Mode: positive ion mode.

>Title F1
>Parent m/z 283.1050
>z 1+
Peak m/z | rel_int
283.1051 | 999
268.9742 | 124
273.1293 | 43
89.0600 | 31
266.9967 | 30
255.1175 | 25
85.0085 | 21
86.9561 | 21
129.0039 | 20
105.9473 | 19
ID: Composition C14H16N2NaO3+; not identified further. This ion alone may not settle the call. Eluted at 1.6 min.

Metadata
Species: Escherichia coli
Mass spectrometer: Q Exactive HF
Preparation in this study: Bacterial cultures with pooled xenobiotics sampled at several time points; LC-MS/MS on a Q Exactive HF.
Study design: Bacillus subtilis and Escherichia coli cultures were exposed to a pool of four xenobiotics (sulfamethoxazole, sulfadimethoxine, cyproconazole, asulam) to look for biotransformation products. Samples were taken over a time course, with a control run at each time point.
Time: time point 3
Method: Q Exactive HF
Treatment: control (no xenobiotics)
Data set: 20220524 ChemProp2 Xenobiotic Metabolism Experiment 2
